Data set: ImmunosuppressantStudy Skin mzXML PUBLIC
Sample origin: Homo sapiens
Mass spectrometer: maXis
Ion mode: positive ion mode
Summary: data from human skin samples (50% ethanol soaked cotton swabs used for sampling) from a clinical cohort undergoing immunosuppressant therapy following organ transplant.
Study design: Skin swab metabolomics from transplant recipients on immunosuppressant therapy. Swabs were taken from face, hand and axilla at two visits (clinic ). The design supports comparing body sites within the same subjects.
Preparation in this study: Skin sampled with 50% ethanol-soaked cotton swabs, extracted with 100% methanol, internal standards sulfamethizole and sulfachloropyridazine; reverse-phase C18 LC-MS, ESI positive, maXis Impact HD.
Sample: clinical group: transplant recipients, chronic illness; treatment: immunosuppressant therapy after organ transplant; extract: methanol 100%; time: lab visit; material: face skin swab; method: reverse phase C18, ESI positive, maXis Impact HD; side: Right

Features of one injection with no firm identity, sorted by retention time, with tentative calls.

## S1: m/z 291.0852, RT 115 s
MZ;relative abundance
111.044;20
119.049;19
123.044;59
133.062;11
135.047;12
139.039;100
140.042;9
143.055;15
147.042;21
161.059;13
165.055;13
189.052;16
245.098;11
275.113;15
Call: Tentatively epicatechin, Oc1cc(O)c2c(c1)OC(c1ccc(O)c(O)c1)C(O)C2 or a related isomer (C15H14O6, [M+H]+).
Assigned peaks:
- 111.044 = C6H7O2+
- 119.049 = C8H7O+
- 123.044 = C7H7O2+
- 139.039 = C7H7O3+
- 161.059 = C10H9O2+
- 165.055 = C9H9O3+
Candidates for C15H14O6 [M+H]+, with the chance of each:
- 0.36 epicatechin, Oc1cc(O)c2c(c1)OC(c1ccc(O)c(O)c1)C(O)C2
- 0.64 something else

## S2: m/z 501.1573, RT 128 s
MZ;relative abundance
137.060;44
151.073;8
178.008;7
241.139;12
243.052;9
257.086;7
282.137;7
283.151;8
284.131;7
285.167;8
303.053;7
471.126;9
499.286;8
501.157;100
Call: Ion formula probably C20H30NaO13+. A better scan would help confirm this.

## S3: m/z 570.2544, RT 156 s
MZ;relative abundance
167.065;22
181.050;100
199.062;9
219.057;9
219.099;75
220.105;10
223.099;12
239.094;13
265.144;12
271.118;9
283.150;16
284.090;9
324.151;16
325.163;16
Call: Tentatively 5'-Methoxyisolariciresinol 3alpha-O-beta-glucopyranoside, COc1cc2c(cc1O)C(c1cc(OC)c(O)c(OC)c1)C(COC1OC(CO)C(O)C(O)C1O)C(CO)C2 or a related isomer (C27H36O12, [M+NH4]+). Class: Lignan glycosides. A better scan would help confirm this.
Assigned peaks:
- 181.050 = C9H9O4+
- 223.099 = C15H13NO+•
- 239.094 = C15H13NO2+•
- 265.144 = C15H21O4+
- 271.118 = C13H19O6+
- 283.150 = C22H19+
- 284.090 = C16H14NO4+
- 325.163 = C17H25O6+
Candidates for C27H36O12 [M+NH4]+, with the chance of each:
- 0.16 5'-Methoxyisolariciresinol 3alpha-O-beta-glucopyranoside, COc1cc2c(cc1O)C(c1cc(OC)c(O)c(OC)c1)C(COC1OC(CO)C(O)C(O)C1O)C(CO)C2
- 0.11 Lyoniside, COc1cc(C2c3c(cc(OC)c(O)c3OC)CC(CO)C2COC2OCC(O)C(O)C2O)cc(OC)c1O
- 0.73 something else

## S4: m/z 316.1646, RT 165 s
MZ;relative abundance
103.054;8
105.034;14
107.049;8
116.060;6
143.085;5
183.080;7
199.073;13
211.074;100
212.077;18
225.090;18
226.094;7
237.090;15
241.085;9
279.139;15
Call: Reads as metal adduct ion.

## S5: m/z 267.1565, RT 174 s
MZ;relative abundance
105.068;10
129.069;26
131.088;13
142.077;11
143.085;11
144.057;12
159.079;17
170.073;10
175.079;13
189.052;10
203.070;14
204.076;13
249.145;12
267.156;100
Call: Ion formula probably C13H24NaO4+. A better scan would help confirm this.

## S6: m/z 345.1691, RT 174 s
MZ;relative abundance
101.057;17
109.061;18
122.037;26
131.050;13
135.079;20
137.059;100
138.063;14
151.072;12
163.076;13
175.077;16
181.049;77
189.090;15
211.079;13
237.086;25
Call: C20H25O5+; most likely C20H24O5 as [M+H]+. No structure assigned.
Assigned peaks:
- 122.037 = C7H6O2+•
- 131.050 = C9H7O+
- 137.059 = C8H9O2+
- 163.076 = C10H11O2+
- 181.049 = C9H9O4+
- 189.090 = C12H13O2+
Candidates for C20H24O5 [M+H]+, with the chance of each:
- 0.15 3,4-Divanillyltetrahydrofuran, COc1cc(CC2COCC2Cc2ccc(O)c(OC)c2)ccc1O
- 0.04 C=CCC1CC2(C(C)Cc3ccc(OC)c(O)c3)OCOC2=CC1=O
- 0.81 something else

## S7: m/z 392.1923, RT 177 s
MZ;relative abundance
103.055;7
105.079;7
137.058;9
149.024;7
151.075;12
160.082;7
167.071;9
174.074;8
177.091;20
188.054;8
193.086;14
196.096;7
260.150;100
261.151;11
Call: Losses from the precursor: C5H8O4 to 260.150. Small ions: 103.055 C8H7+.

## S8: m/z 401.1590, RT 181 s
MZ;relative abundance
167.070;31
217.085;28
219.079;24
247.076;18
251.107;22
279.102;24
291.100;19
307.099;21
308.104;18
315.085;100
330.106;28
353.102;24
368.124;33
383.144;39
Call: C22H25O7+; most likely C22H24O7 as [M+H]+. No structure assigned.
Assigned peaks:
- 167.070 = C9H11O3+
- 217.085 = C13H13O3+
- 219.079 = C16H11O+
- 251.107 = C17H15O2+
- 279.102 = C18H15O3+
- 291.100 = C19H15O3+
- 308.104 = C19H16O4+•
- 315.085 = C17H15O6+ (loss of C5H10O)
- 353.102 = C20H17O6+ (loss of C2H8O)
- 368.124 = C21H20O6+•

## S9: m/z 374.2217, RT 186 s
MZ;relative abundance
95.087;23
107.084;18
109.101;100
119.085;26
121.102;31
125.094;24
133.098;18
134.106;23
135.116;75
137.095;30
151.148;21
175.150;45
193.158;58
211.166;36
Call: Small ions: 151.148 C11H19+, 135.116 C10H15+, 121.102 C9H13+, 109.101 C8H13+.

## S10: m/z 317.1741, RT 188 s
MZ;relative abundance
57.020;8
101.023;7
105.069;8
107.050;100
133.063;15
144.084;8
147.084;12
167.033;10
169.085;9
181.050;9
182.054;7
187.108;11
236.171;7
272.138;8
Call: C19H25O4+; most likely C19H24O4 as [M+H]+. No structure assigned.
Assigned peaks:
- 101.023 = C4H5O3+
- 105.069 = C8H9+
- 107.050 = C7H7O+
- 167.033 = C8H7O4+
- 181.050 = C9H9O4+

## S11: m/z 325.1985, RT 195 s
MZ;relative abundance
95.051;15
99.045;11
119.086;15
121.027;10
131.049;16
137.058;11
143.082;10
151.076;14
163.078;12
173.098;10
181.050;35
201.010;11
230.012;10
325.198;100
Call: Small ions: 119.086 C9H11+, 99.045 C5H7O2+.

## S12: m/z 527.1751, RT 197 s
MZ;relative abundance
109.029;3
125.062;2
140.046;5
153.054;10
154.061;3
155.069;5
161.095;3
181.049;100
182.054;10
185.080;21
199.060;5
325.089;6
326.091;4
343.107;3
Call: Tentatively COc1cc(C(=O)OCC2OC(Oc3cc(OC)c(OC)c(OC)c3)C(O)C(O)C2O)cc(OC)c1O or a related isomer (C24H30O13, [M+H]+).
Assigned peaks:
- 153.054 = C8H9O3+
- 181.049 = C9H9O4+
- 185.080 = C9H13O4+
- 199.060 = C9H11O5+
Candidates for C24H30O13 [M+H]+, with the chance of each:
- 0.12 COc1cc(C(=O)OCC2OC(Oc3cc(OC)c(OC)c(OC)c3)C(O)C(O)C2O)cc(OC)c1O
- 0.04 COc1cc(OC)c(OC2OC(COC(=O)c3cc(OC)c(O)c(OC)c3)C(O)C(O)C2O)c(OC)c1 (in silico)
- 0.84 something else

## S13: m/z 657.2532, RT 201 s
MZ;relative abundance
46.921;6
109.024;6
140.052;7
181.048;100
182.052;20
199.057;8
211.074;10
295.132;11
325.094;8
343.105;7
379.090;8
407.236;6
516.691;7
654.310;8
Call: Ion formula probably C34H41O13+.
Assigned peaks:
- 181.048 = C9H9O4+
- 295.132 = C19H19O3+
- 407.236 = C30H31O+

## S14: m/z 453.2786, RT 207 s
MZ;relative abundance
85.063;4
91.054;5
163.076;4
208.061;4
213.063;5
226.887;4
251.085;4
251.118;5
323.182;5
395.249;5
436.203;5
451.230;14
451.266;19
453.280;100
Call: Small ions: 91.054 C7H7+.

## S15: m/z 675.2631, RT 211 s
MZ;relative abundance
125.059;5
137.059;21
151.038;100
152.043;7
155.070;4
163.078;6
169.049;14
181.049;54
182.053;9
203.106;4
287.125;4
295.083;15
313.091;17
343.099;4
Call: Tentatively COc1cc(CC(CO)C(CO)Cc2ccc(OC3OC(COC(=O)c4ccc(O)c(OC)c4)C(O)C(O)C3O)c(OC)c2)ccc1O or a related isomer (C34H42O14, [M+H]+). Class: Lignan glycosides.
Assigned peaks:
- 125.059 = C7H9O2+
- 137.059 = C8H9O2+
- 151.038 = C8H7O3+
- 169.049 = C8H9O4+
- 181.049 = C9H9O4+
- 203.106 = C13H15O2+
- 295.083 = C14H15O7+
- 313.091 = C14H17O8+
Candidates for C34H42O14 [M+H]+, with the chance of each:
- 0.55 COc1cc(CC(CO)C(CO)Cc2ccc(OC3OC(COC(=O)c4ccc(O)c(OC)c4)C(O)C(O)C3O)c(OC)c2)ccc1O
- 0.45 something else

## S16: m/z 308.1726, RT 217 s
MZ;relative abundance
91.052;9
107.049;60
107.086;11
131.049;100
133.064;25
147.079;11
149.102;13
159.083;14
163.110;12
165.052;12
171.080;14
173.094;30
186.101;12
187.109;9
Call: Small ions: 107.086 C8H11+, 107.049 C7H7O+.

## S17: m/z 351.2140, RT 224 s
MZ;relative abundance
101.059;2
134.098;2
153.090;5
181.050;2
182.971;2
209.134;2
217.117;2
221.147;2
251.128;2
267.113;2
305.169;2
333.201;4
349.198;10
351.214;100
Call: Small ions: 134.098 C9H12N+.

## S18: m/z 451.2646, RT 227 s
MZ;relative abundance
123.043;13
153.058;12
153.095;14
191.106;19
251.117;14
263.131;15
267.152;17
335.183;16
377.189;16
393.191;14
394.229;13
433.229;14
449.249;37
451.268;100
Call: Formula candidates: C24H39N2O4S+ (85% of fragment height).

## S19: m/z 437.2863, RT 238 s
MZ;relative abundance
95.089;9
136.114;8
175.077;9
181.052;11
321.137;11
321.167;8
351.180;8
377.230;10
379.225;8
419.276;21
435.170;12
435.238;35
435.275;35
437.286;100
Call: Losses from the precursor: H2O to 419.276.

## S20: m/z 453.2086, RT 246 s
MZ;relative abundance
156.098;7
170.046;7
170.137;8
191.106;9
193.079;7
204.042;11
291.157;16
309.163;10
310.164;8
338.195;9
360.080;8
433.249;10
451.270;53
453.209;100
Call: Losses from the precursor: C6H10O5 to 291.157.

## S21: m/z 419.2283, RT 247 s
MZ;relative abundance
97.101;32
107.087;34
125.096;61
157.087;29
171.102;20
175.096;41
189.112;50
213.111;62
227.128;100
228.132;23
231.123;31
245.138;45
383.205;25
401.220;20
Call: Ion formula probably C20H35O9+.
Assigned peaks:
- 97.101 = C7H13+
- 125.096 = C8H13O+
- 157.087 = C8H13O3+
- 171.102 = C9H15O3+
- 175.096 = C8H15O4+
- 189.112 = C9H17O4+
- 213.111 = C11H17O4+
- 227.128 = C12H19O4+
- 231.123 = C11H19O5+
- 245.138 = C12H21O5+
- 383.205 = C20H31O7+ (loss of 2 H2O)
- 401.220 = C20H33O8+ (loss of H2O)

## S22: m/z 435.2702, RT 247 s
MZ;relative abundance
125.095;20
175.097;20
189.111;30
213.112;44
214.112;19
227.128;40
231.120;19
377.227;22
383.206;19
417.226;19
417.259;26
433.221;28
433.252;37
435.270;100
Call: Losses from the precursor: H2O to 417.259.

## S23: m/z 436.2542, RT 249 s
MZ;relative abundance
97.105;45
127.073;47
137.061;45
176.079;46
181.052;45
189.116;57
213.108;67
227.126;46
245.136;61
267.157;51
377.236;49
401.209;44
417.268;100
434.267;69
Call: The ion is C20H38NO9+. A better scan would help confirm this.

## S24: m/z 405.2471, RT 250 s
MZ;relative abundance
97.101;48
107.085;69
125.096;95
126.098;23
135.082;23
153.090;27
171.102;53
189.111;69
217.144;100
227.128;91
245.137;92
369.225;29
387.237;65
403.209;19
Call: Ion formula probably C20H37O8+.
Assigned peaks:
- 97.101 = C7H13+
- 107.085 = C8H11+
- 125.096 = C8H13O+
- 171.102 = C9H15O3+
- 217.144 = C11H21O4+
- 227.128 = C12H19O4+
- 369.225 = C20H33O6+ (loss of 2 H2O)
- 387.237 = C20H35O7+ (loss of H2O)

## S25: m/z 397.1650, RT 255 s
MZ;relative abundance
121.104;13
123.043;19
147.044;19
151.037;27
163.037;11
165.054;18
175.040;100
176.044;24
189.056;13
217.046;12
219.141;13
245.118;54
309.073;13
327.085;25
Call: C23H25O6+; most likely C23H24O6 as [M+H]+. No structure assigned.
Assigned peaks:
- 123.043 = C7H7O2+
- 147.044 = C9H7O2+
- 165.054 = C9H9O3+
- 175.040 = C10H7O3+
- 245.118 = C15H17O3+
- 327.085 = C18H15O6+ (loss of C5H10)
Candidates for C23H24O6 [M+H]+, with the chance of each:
- 0.07 CCOC(=O)C(Oc1ccc2oc(C)c(C(=O)OC(C)C)c2c1)c1ccccc1
- 0.05 CC(C)OC(=O)c1cc(Cc2c(O)c3ccccc3oc2=O)ccc1OC(C)C
- 0.88 something else

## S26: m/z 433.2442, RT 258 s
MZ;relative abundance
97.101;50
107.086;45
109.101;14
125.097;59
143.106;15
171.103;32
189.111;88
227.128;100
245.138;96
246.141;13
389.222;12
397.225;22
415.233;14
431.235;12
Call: Losses from the precursor: H2O to 415.233, 2 H2O to 397.225. Small ions: 109.101 C8H13+, 107.086 C8H11+, 97.101 C7H13+.

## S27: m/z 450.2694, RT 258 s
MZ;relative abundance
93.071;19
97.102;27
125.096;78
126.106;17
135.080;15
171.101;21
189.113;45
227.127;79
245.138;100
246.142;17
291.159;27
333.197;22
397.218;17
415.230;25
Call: Ion formula probably C21H40NO9+.
Assigned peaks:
- 97.102 = C7H13+
- 125.096 = C8H13O+
- 135.080 = C9H11O+
- 171.101 = C9H15O3+
- 189.113 = C9H17O4+
- 227.127 = C12H19O4+
- 245.138 = C12H21O5+
- 415.230 = C21H35O8+ (loss of H2O + NH3)

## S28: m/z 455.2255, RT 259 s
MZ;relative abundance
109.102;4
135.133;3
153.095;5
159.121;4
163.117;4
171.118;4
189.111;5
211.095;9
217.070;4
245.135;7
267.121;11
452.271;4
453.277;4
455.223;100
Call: Ion formula probably C21H36NaO9+. A better scan would help confirm this.

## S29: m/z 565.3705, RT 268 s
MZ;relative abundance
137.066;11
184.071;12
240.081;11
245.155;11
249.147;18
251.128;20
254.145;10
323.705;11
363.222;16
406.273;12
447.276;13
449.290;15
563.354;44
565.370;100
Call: No annotation.
